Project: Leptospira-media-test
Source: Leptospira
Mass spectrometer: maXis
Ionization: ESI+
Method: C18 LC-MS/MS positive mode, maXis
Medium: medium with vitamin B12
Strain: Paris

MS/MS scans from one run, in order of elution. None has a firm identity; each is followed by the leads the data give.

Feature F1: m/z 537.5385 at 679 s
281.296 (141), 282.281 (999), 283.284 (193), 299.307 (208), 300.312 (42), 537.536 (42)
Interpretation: Ion formula probably C34H69N2O2+. This scan alone may not settle the call.

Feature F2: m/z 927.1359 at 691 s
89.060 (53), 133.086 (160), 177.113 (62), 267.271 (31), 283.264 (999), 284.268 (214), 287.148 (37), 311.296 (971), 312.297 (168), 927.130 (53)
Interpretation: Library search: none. No confident formula. Small ions: 89.060 C4H9O2+.

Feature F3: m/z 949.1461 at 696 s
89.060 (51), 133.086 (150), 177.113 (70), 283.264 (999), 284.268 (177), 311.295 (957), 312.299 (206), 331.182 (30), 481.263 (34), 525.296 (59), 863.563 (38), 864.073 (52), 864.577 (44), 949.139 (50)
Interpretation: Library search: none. No confident formula. Small ions: 89.060 C4H9O2+.

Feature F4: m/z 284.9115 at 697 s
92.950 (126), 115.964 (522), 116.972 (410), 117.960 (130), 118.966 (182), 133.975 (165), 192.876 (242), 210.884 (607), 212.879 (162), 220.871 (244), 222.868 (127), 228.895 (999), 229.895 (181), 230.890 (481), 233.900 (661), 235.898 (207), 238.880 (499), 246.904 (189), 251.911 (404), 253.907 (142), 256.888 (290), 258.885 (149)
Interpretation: Likely inorganic or metal-containing ion. Estimated probability 0.80.

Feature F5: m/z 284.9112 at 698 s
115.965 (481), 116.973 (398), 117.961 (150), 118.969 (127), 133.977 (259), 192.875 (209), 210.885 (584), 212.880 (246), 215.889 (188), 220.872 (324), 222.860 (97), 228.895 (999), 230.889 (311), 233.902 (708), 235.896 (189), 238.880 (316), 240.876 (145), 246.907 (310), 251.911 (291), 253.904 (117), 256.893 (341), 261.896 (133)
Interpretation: Likely inorganic or metal-containing ion. Estimated probability 0.80.

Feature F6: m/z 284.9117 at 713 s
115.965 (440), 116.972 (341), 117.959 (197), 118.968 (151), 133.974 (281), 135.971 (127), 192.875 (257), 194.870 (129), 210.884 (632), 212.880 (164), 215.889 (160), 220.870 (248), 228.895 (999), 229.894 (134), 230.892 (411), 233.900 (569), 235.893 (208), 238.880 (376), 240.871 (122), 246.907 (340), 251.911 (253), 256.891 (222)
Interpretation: Likely inorganic or metal-containing ion. Estimated probability 0.80.

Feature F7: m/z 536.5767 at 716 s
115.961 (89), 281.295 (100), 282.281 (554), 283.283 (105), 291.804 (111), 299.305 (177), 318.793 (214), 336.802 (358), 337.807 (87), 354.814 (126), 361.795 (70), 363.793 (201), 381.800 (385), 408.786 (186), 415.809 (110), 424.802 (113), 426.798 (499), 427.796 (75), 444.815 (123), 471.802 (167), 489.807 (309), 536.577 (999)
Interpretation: Likely inorganic or metal-containing ion. Estimated probability 0.80.

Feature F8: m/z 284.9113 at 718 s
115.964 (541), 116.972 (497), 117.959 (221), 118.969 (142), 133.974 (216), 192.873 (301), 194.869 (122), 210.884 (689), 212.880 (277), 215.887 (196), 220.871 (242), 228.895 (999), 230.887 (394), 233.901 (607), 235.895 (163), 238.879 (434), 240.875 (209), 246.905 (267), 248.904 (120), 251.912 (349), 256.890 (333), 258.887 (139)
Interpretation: Likely inorganic or metal-containing ion. Estimated probability 0.80.

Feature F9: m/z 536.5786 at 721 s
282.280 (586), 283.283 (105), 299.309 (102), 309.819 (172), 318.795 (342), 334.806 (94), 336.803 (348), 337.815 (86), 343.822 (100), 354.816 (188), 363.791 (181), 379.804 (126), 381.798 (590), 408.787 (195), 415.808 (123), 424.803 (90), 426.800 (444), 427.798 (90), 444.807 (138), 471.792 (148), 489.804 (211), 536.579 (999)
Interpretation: Likely inorganic or metal-containing ion. This scan alone may not settle the call. Estimated probability 0.78.

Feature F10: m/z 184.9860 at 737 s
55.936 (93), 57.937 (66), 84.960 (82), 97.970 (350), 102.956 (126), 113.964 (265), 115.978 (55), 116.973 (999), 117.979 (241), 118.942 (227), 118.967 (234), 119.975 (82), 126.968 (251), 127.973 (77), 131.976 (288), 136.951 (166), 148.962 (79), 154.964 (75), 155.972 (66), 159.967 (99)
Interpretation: Likely inorganic or metal-containing ion. Estimated probability 0.80.

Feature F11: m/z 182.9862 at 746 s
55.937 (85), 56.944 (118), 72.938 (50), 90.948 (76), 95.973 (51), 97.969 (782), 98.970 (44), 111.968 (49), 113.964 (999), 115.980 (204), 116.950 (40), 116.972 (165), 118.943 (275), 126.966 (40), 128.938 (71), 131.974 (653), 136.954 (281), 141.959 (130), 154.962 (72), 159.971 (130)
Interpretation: Likely inorganic or metal-containing ion. Estimated probability 0.80.
